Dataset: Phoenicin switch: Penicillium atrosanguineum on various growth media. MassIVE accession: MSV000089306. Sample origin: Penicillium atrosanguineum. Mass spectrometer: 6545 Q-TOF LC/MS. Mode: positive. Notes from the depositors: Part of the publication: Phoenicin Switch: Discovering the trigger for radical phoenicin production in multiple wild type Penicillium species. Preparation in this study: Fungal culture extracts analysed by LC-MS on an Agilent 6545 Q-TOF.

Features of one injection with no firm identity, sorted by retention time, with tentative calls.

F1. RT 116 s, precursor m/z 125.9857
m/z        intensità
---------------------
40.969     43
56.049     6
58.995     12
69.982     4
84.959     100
Probably not a sample metabolite as such: calcium adduct ion, CaC3H4NO2+.

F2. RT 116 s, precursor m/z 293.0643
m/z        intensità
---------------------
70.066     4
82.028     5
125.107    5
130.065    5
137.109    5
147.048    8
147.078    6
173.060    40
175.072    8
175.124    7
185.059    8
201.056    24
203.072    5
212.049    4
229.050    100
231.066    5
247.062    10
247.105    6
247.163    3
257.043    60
Ion C14H13O7+, likely [M+H]+ of C14H12O7; structure open. This scan alone may not settle the call.
Fragment ions: m/z 173.060 C11H9O2+; m/z 185.059 C12H9O2+; m/z 229.050 C13H9O4+ (CH2O2 + H2O lost); m/z 231.066 C13H11O4+ (CH2O3 lost); m/z 257.043 C14H9O5+ (2 H2O lost)

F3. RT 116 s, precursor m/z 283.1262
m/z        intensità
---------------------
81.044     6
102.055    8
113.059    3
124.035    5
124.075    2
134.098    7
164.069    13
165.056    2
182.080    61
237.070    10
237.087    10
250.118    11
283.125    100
Best ion formula, uncertain: C11H20N2NaO5+. This scan alone may not settle the call.
Fragment ions: m/z 81.044 C4H5N2+; m/z 102.055 C4H8NO2+; m/z 113.059 C6H9O2+; m/z 164.069 C7H11NNaO2+; m/z 182.080 C9H12NO3+; m/z 283.125 C11H20N2NaO5+ precursor

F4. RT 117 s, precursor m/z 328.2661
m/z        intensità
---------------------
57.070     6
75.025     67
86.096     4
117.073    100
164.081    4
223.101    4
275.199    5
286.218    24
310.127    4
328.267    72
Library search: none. Ranked ion formulas (unconfirmed): C19H38NOS+ (69% of fragment height). Mass differences fit C3H6 to 286.218. Fragments with one fitting formula: 57.070 C4H9+.

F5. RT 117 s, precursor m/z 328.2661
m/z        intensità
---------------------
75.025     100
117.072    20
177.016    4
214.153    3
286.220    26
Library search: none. Ranked ion formulas (unconfirmed): C19H38NOS+ (63% of fragment height). Mass differences fit C3H6 to 286.220.

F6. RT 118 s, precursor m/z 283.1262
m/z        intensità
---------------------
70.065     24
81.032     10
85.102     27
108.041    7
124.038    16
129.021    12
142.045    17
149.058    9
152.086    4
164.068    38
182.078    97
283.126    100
Best ion formula, uncertain: C11H20N2NaO5+. This scan alone may not settle the call.
Fragment ions: m/z 70.065 C4H8N+; m/z 81.032 C3H6NaO+; m/z 85.102 C6H13+; m/z 108.041 C4H7NNaO+; m/z 124.038 C6H6NO2+; m/z 164.068 C7H11NNaO2+; m/z 182.078 C7H13NNaO3+; m/z 283.126 C11H20N2NaO5+ precursor

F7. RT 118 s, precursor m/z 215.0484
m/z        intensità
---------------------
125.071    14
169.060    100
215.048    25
Best ion formula, uncertain: C8H11N2O3S+.
Fragment ions: m/z 125.071 C6H9N2O+ (C2H2O2S lost); m/z 169.060 C7H9N2O3+ (CH2S lost); m/z 215.048 C8H11N2O3S+ precursor

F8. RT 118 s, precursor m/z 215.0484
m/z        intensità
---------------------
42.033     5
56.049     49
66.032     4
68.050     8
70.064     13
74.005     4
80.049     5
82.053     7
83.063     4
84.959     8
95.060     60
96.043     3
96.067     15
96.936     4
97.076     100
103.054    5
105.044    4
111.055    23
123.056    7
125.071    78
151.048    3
Best ion formula, uncertain: C8H11N2O3S+.
Fragment ions: m/z 42.033 C2H4N+; m/z 56.049 C3H6N+; m/z 68.050 C4H6N+; m/z 70.064 C4H8N+; m/z 80.049 C5H6N+; m/z 95.060 C5H7N2+; m/z 97.076 C5H9N2+; m/z 103.054 C8H7+; m/z 111.055 C5H7N2O+; m/z 123.056 C6H7N2O+ (C2H4O2S lost); m/z 125.071 C6H9N2O+ (C2H2O2S lost)

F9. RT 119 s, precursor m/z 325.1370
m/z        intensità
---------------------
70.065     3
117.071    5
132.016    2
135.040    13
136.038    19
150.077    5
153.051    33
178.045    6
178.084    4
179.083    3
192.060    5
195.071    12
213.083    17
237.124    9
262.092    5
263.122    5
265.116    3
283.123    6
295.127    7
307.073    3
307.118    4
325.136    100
Likely CC(=O)NC(CCCN(O)C(=O)C=C(C)CCO)C(=O)O (C13H22N2O6, [M+Na]+).
Fragment ions: m/z 70.065 C4H8N+; m/z 117.071 C9H9+; m/z 136.038 C5H7NNaO2+; m/z 150.077 C5H12NO4+; m/z 178.084 C8H13NNaO2+; m/z 213.083 C7H14N2NaO4+; m/z 237.124 C12H17N2O3+ (CH5NaO3 lost); m/z 265.116 C11H18N2NaO4+ (C2H4O2 lost); m/z 295.127 C12H20N2NaO5+ (CH2O lost); m/z 325.136 C13H22N2NaO6+ precursor
Ranked candidates for C13H22N2O6 [M+Na]+: CC(=O)NC(CCCN(O)C(=O)C=C(C)CCO)C(=O)O, p=0.72; other, p=0.28

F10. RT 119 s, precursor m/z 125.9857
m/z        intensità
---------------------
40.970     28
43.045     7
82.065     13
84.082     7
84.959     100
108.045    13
Reads as inorganic or metal-containing ion. This scan alone may not settle the call.

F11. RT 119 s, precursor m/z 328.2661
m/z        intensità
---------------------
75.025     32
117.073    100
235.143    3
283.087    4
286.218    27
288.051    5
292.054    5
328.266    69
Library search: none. Ranked ion formulas (unconfirmed): C19H38NOS+ (61% of fragment height). Mass differences fit C3H6 to 286.218.

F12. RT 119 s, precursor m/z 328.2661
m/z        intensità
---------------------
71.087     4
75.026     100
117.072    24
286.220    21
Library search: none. Ranked ion formulas (unconfirmed): C19H38NOS+ (56% of fragment height). Mass differences fit C3H6 to 286.220.

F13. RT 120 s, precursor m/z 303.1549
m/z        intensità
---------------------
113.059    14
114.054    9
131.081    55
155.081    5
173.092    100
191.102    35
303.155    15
Likely CC(=O)NC(CCCN(O)C(=O)C=C(C)CCO)C(=O)O (C13H22N2O6, [M+H]+).
Fragment ions: m/z 113.059 C6H9O2+ (*C(=O)C=C(C)CCO); m/z 114.054 C5H8NO2+; m/z 131.081 C5H11N2O2+; m/z 155.081 C7H11N2O2+; m/z 173.092 C7H13N2O3+; m/z 191.102 C7H15N2O4+ (*N(O)CCCC(NC(C)=O)C(=O)O); m/z 303.155 C13H23N2O6+ precursor
Ranked candidates for C13H22N2O6 [M+H]+: CC(=O)NC(CCCN(O)C(=O)C=C(C)CCO)C(=O)O, p=0.72; other, p=0.28

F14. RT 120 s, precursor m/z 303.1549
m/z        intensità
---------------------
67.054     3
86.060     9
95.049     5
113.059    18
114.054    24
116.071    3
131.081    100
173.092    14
[M+H]+ of C13H22N2O6; best candidate, uncertain: CC(=O)NC(CCCN(O)C(=O)C=C(C)CCO)C(=O)O.
Fragment ions: m/z 86.060 C4H8NO+; m/z 95.049 C6H7O+; m/z 113.059 C6H9O2+; m/z 114.054 C5H8NO2+; m/z 131.081 C5H11N2O2+; m/z 173.092 C7H13N2O3+
Ranked candidates for C13H22N2O6 [M+H]+: CC(=O)NC(CCCN(O)C(=O)C=C(C)CCO)C(=O)O, p=0.68; other, p=0.32

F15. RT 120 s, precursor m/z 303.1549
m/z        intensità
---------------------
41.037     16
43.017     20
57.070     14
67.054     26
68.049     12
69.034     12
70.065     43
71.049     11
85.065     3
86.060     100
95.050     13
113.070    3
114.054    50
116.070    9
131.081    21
[M+H]+ of C13H22N2O6; best candidate, uncertain: CC(=O)NC(CCCN(O)C(=O)C=C(C)CCO)C(=O)O. Likely class: Carboxylic acids and derivatives.
Fragment ions: m/z 43.017 C2H3O+; m/z 57.070 C4H9+; m/z 67.054 C5H7+; m/z 68.049 C4H6N+; m/z 69.034 C4H5O+; m/z 70.065 C4H8N+; m/z 71.049 C4H7O+; m/z 86.060 C4H8NO+; m/z 95.050 C6H7O+; m/z 114.054 C5H8NO2+; m/z 116.070 C5H10NO2+; m/z 131.081 C5H11N2O2+
Ranked candidates for C13H22N2O6 [M+H]+: CC(=O)NC(CCCN(O)C(=O)C=C(C)CCO)C(=O)O, p=0.54; other, p=0.46
